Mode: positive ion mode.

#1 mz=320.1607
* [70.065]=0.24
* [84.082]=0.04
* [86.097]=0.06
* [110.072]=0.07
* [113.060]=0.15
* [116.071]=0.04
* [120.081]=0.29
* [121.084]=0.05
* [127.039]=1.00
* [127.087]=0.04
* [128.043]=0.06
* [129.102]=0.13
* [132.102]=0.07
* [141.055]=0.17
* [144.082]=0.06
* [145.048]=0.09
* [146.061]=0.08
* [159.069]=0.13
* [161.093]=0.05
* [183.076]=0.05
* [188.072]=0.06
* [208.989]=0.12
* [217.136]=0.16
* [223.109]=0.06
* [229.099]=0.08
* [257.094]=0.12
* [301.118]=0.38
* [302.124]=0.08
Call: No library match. Formula candidates: C16H22N3O4+, score 0.28. By mass alone: 86.097 C5H12N+, 70.065 C4H8N+. Possible markers: 70.065 (proline immonium). Retention 72 s.

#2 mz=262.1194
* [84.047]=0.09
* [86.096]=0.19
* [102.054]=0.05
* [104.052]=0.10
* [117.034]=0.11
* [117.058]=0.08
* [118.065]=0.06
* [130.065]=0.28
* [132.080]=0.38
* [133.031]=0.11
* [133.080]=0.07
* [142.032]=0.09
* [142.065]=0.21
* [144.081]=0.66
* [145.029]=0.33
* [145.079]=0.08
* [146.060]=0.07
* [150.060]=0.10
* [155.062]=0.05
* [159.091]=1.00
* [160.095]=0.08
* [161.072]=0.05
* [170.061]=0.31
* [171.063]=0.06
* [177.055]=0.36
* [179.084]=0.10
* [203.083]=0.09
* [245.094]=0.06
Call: [M+H]+ of C13H15N3O3; probably Trp-gly, NC(Cc1c[nH]c2ccccc12)C(=O)NCC(=O)O or a near isomer. Class: Carboxylic acids and derivatives. Retention 74 s.
Possible structures for C13H15N3O3 [M+H]+ (probability): Trp-gly, NC(Cc1c[nH]c2ccccc12)C(=O)NCC(=O)O 0.84; other 0.16
Peaks: m/z 86.096 C5H12N+; m/z 102.054 C4H8NO2+; m/z 117.034 C8H5O+; m/z 118.065 C8H8N+; m/z 130.065 C9H8N+; m/z 132.080 C9H10N+; m/z 142.065 C10H8N+; m/z 144.081 C10H10N+; m/z 145.029 C9H5O2+; m/z 146.060 C9H8NO+; m/z 159.091 C10H11N2+; m/z 161.072 C9H9N2O+; m/z 170.061 C11H8NO+; m/z 177.055 C10H9O3+; m/z 203.083 C11H11N2O2+; m/z 245.094 C13H13N2O3+

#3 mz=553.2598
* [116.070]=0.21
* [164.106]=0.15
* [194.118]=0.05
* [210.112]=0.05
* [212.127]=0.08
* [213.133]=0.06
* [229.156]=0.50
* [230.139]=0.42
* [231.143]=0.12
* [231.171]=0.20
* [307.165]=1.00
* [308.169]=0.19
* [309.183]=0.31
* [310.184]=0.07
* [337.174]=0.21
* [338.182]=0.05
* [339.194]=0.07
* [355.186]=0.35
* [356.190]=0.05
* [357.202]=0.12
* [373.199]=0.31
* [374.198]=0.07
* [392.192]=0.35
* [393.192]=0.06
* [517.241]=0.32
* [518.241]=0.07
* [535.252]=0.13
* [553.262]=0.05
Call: Ion formula probably C23H41N2O13+. Retention 84 s.
Peaks: m/z 116.070 C5H10NO2+; m/z 164.106 C10H14NO+; m/z 194.118 C11H16NO2+; m/z 210.112 C11H16NO3+; m/z 212.127 C11H18NO3+; m/z 229.156 C11H21N2O3+; m/z 230.139 C11H20NO4+; m/z 231.171 C11H23N2O3+; m/z 338.182 C14H28NO8+; m/z 355.186 C17H27N2O6+; m/z 357.202 C17H29N2O6+; m/z 373.199 C17H29N2O7+; m/z 374.198 C21H28NO5+; m/z 392.192 C17H30NO9+; m/z 393.192 C21H29O7+; m/z 517.241 C23H37N2O11+; m/z 535.252 C23H39N2O12+; m/z 553.262 C23H41N2O13+ precursor

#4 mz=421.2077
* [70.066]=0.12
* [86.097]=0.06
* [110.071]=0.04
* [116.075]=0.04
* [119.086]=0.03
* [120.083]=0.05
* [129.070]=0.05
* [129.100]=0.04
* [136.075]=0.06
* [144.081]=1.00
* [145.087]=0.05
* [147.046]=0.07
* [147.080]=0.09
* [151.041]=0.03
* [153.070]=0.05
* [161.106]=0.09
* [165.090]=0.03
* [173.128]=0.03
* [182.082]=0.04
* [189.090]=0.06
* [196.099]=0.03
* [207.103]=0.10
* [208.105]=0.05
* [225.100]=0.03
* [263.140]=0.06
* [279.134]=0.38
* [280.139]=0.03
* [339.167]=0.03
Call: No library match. No confident formula. By mass alone: 144.081 C10H10N+, 86.097 C5H12N+, 70.066 C4H8N+. Retention 87 s.

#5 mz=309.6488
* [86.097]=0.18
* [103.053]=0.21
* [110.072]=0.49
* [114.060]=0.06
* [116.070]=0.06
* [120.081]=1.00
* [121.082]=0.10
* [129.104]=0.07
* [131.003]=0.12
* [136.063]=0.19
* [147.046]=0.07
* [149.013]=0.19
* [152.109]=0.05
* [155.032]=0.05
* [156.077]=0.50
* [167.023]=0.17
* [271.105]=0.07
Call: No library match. No confident formula. By mass alone: 86.097 C5H12N+. Possible markers: 86.097 (leucine or isoleucine immonium). Retention 91 s.

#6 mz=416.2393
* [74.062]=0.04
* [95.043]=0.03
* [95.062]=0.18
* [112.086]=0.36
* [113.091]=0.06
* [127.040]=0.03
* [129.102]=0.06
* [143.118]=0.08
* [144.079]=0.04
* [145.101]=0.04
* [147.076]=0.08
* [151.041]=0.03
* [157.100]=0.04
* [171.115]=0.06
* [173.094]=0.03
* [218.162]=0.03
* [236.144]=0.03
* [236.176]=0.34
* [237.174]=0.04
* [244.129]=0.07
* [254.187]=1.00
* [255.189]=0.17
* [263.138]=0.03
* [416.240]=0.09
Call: Ion C19H34N3O7+, likely [M+H]+ of C19H33N3O7; structure open. Retention 91 s.
Peaks: m/z 95.062 C5H7N2+; m/z 112.086 C5H10N3+; m/z 129.102 C6H13N2O+; m/z 143.118 C7H15N2O+; m/z 147.076 C5H11N2O3+; m/z 171.115 C8H15N2O2+; m/z 236.176 C13H22N3O+; m/z 244.129 C10H18N3O4+; m/z 254.187 C13H24N3O2+; m/z 416.240 C19H34N3O7+ precursor

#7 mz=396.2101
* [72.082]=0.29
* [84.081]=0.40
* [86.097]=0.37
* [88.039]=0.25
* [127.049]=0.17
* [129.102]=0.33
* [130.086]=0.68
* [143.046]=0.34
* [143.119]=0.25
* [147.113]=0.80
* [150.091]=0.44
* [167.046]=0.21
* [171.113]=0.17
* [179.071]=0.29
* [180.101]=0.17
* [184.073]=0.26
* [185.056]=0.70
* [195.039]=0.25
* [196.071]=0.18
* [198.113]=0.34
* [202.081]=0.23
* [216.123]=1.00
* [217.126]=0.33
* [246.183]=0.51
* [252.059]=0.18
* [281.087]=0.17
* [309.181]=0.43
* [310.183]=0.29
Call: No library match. No confident formula. By mass alone: 143.119 C7H15N2O+, 88.039 C3H6NO2+, 86.097 C5H12N+, 84.081 C5H10N+, 72.082 C4H10N+. Possible markers: 84.081 (lysine or pipecolate immonium). Retention 97 s.

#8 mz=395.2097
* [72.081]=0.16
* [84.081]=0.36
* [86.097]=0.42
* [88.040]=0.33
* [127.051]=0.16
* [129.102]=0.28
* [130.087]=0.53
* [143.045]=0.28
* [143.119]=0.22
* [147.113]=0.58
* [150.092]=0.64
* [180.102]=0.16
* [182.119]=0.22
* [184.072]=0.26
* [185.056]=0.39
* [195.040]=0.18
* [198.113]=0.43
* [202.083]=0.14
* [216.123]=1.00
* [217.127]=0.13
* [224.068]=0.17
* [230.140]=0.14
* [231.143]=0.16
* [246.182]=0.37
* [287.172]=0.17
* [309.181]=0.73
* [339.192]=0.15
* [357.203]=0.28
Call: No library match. No confident formula. By mass alone: 143.119 C7H15N2O+, 88.040 C3H6NO2+, 86.097 C5H12N+, 84.081 C5H10N+, 72.081 C4H10N+. Possible markers: 84.081 (lysine or pipecolate immonium). Retention 102 s.

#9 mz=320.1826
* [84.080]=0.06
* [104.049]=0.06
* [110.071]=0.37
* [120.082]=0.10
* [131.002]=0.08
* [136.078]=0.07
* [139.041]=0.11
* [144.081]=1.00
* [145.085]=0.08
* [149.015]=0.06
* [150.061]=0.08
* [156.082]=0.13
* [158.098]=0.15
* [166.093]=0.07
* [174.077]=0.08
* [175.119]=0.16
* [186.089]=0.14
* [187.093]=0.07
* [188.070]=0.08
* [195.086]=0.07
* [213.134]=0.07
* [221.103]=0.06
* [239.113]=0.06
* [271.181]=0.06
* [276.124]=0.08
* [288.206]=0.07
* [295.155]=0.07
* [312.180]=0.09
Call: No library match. Formula candidates: C13H26N3O6+, score 0.13. By mass alone: 156.082 C11H10N+, 144.081 C10H10N+, 84.080 C5H10N+. Retention 106 s.

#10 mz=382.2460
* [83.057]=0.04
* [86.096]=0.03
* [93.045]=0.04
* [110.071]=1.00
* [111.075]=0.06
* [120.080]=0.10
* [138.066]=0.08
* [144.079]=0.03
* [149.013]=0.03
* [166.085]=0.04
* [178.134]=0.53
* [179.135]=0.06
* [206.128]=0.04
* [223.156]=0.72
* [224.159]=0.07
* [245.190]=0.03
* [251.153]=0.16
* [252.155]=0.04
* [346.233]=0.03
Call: Tentatively CCC(C)C(NC(=O)C(NC(=O)C(N)Cc1cnc[nH]1)C(C)CC)C(=O)O or a related isomer (C18H31N5O4, [M+H]+). Class: Polypeptides. Retention 112 s.
Possible structures for C18H31N5O4 [M+H]+ (probability): CC(C)CC(NC(=O)C(CC(C)C)NC(=O)C(N)Cc1cnc[nH]1)C(=O)O 0.16; CCC(C)C(NC(=O)C(CC(C)C)NC(=O)C(N)Cc1cnc[nH]1)C(=O)O 0.08; CCC(C)C(NC(=O)C(NC(=O)C(N)Cc1cnc[nH]1)C(C)CC)C(=O)O 0.08; CCC(C)C(NC(=O)C(N)Cc1cnc[nH]1)C(=O)NC(CC(C)C)C(=O)O 0.06; other 0.62
Peaks: m/z 93.045 C5H5N2+; m/z 110.071 C5H8N3+; m/z 120.080 C8H10N+; m/z 138.066 C6H8N3O+; m/z 178.134 C10H16N3+; m/z 206.128 C11H16N3O+; m/z 223.156 C11H19N4O+; m/z 251.153 C17H19N2+

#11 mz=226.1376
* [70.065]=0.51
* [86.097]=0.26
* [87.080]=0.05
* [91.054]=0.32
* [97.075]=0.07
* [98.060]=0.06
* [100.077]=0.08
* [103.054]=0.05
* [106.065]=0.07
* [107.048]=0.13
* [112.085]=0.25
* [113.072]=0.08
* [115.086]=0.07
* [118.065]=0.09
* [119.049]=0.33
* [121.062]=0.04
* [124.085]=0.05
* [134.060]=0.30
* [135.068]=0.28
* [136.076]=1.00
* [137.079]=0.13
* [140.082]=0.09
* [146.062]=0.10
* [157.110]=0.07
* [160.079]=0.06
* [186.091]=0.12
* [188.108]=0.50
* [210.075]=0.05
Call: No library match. No confident formula. By mass alone: 91.054 C7H7+, 86.097 C5H12N+, 70.065 C4H8N+. Possible markers: 91.054 (benzyl or tropylium), 86.097 (leucine or isoleucine immonium), 70.065 (proline immonium). Retention 127 s.

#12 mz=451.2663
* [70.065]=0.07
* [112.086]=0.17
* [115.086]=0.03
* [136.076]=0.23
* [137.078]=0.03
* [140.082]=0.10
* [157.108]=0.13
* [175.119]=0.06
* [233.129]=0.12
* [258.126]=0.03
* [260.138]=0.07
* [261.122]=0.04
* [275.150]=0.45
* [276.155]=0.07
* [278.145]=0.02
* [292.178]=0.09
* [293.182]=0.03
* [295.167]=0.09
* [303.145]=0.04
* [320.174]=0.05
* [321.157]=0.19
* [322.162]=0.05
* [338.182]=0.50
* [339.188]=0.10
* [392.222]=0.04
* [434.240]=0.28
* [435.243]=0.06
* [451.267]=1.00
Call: Tentatively Arg-Tyr-Ile, CCC(C)C(NC(=O)C(Cc1ccc(O)cc1)NC(=O)C(N)CCCN=C(N)N)C(=O)O or a related isomer (C21H34N6O5, [M+H]+). Class: Polypeptides. Retention 128 s.
Peaks: m/z 70.065 C4H8N+; m/z 112.086 C5H10N3+; m/z 115.086 C5H11N2O+; m/z 136.076 C8H10NO+; m/z 140.082 C6H10N3O+; m/z 157.108 C6H13N4O+; m/z 175.119 C6H15N4O2+; m/z 233.129 C13H17N2O2+; m/z 275.150 C14H19N4O2+; m/z 278.145 C9H20N5O5+; m/z 292.178 C14H22N5O2+; m/z 303.145 C15H19N4O3+; m/z 321.157 C15H21N4O4+; m/z 338.182 C15H24N5O4+; m/z 392.222 C20H30N3O5+; m/z 434.240 C21H32N5O5+; m/z 451.267 C21H35N6O5+ precursor

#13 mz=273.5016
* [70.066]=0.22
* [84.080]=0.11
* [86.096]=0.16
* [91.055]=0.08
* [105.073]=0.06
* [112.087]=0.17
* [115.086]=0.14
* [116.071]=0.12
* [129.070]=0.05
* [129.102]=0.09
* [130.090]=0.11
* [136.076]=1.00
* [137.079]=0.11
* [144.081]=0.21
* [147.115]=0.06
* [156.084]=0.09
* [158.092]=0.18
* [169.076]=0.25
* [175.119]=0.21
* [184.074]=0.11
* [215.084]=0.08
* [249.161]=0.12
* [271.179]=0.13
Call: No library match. No confident formula. By mass alone: 70.066 C4H8N+. Possible markers: 70.066 (proline immonium). Retention 147 s.

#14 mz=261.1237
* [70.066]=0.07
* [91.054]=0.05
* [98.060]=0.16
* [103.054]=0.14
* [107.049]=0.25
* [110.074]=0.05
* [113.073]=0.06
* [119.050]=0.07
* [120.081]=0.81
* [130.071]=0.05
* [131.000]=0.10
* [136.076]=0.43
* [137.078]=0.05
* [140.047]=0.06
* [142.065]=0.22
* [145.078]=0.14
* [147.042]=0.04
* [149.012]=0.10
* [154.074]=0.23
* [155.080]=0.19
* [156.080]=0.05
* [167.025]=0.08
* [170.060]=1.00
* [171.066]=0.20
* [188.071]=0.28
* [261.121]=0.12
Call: [M+H]+ of C14H16N2O3; probably cyclo(tyrosyl-prolyl), O=C1NC(Cc2ccc(O)cc2)C(=O)N2CCCC12 or a near isomer. Class: Carboxylic acids and derivatives. Retention 147 s.
Possible structures for C14H16N2O3 [M+H]+ (probability): cyclo(tyrosyl-prolyl), O=C1NC(Cc2ccc(O)cc2)C(=O)N2CCCC12 0.76; O=C1NC2CCCN(C2=O)C1Cc1ccc(O)cc1 0.04; other 0.20
Peaks: m/z 70.066 C4H8N+; m/z 91.054 C7H7+; m/z 98.060 C5H8NO+; m/z 103.054 C8H7+; m/z 107.049 C7H7O+; m/z 119.050 C8H7O+; m/z 120.081 C8H10N+; m/z 136.076 C8H10NO+; m/z 142.065 C10H8N+; m/z 170.060 C11H8NO+; m/z 188.071 C11H10NO2+; m/z 261.121 C14H17N2O3+ precursor

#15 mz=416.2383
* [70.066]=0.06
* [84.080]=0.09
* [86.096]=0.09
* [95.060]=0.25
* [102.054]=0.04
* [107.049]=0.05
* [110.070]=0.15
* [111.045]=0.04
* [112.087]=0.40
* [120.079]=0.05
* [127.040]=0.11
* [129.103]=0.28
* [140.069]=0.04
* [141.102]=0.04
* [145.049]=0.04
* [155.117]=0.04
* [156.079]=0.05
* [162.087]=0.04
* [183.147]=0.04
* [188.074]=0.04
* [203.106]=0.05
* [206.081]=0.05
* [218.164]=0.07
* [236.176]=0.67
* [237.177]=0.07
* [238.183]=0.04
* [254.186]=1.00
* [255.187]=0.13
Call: Ion C19H34N3O7+, likely [M+H]+ of C19H33N3O7; structure open. Retention 150 s.
Possible structures for C19H33N3O7 [M+H]+ (probability): O=C(CCCCCCCOC1OC(CO)C(O)C(O)C1O)NCCc1cnc[nH]1 (in silico) 0.06; CC(CCCCCC(=O)NCCc1cnc[nH]1)OC1OC(CO)C(O)C(O)C1O (in silico) 0.06; CCCCCC(CC(=O)NCCc1cnc[nH]1)OC1OC(CO)C(O)C(O)C1O (in silico) 0.04; other 0.84
Peaks: m/z 70.066 C4H8N+; m/z 84.080 C5H10N+; m/z 86.096 C5H12N+; m/z 95.060 C5H7N2+; m/z 107.049 C7H7O+; m/z 112.087 C5H10N3+; m/z 120.079 C8H10N+; m/z 127.040 C6H7O3+; m/z 129.103 C6H13N2O+; m/z 203.106 C13H15O2+; m/z 206.081 C11H12NO3+; m/z 236.176 C13H22N3O+; m/z 254.186 C13H24N3O2+

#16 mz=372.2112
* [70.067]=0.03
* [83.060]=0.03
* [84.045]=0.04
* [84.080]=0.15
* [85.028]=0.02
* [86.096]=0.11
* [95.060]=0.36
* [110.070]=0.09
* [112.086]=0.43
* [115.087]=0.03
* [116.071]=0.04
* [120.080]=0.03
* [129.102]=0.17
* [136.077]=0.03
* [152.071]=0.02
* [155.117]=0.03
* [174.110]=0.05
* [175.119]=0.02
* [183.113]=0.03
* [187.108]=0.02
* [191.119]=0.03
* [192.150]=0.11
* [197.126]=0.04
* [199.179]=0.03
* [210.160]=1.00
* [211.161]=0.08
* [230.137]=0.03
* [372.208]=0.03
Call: Ion C17H30N3O6+, likely [M+H]+ of C17H29N3O6; structure open. Retention 152 s.
Possible structures for C17H29N3O6 [M+H]+ (probability): CCCCCC(=O)NCCc1cncn1C1OC(CO)C(O)C(O)C1O (in silico) 0.13; other 0.87
Peaks: m/z 84.045 C4H6NO+; m/z 84.080 C5H10N+; m/z 86.096 C5H12N+; m/z 95.060 C5H7N2+; m/z 110.070 C5H8N3+; m/z 112.086 C5H10N3+; m/z 129.102 C6H13N2O+; m/z 192.150 C11H18N3+; m/z 210.160 C11H20N3O+

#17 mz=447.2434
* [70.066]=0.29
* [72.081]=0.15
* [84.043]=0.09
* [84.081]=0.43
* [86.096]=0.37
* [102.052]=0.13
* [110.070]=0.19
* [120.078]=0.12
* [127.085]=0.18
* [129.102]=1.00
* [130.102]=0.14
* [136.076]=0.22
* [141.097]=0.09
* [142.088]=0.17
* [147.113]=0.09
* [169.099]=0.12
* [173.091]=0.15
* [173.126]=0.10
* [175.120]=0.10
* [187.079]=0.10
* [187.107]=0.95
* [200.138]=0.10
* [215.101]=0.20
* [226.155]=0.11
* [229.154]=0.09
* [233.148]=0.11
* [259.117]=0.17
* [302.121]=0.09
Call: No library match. No confident formula. By mass alone: 86.096 C5H12N+, 84.081 C5H10N+, 72.081 C4H10N+, 70.066 C4H8N+. Possible markers: 86.096 (leucine or isoleucine immonium), 84.081 (lysine or pipecolate immonium), 70.066 (proline immonium). Retention 152 s.

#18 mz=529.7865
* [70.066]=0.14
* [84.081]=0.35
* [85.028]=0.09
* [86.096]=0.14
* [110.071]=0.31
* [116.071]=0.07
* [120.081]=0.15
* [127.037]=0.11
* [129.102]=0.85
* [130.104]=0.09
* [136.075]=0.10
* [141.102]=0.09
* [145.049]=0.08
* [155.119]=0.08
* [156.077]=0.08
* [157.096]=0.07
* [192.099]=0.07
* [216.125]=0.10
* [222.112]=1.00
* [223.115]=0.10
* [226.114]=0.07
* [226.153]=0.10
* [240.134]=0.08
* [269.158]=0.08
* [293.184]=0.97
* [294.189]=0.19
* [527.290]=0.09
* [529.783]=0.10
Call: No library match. No confident formula. By mass alone: 116.071 C5H10NO2+, 86.096 C5H12N+, 84.081 C5H10N+, 70.066 C4H8N+. Possible markers: 84.081 (lysine or pipecolate immonium). Retention 153 s.

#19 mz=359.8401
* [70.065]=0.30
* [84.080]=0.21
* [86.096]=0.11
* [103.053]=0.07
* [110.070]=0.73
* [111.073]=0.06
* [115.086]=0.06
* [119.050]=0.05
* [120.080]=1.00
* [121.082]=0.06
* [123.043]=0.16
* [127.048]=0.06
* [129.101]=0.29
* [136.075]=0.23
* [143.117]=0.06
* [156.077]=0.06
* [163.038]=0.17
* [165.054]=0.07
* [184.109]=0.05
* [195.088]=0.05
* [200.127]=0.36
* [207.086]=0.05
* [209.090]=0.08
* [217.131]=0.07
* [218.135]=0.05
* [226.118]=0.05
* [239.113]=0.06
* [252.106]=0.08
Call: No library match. No confident formula. By mass alone: 115.086 C5H11N2O+, 86.096 C5H12N+, 84.080 C5H10N+, 70.065 C4H8N+. Possible markers: 84.080 (lysine or pipecolate immonium), 70.065 (proline immonium). Retention 155 s.

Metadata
Source given for the study: food metagenome
Mass spectrometer: maXis
Study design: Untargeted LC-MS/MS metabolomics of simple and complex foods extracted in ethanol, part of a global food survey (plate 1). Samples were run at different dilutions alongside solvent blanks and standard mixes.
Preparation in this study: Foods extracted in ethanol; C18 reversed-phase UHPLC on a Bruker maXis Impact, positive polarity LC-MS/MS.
Sample metadata: dose: 1x dilution; method: C18 RP-UHPLC, positive mode, maXis Impact; material: food; extract: ethanol
Project: FOOD Project - Plate 1
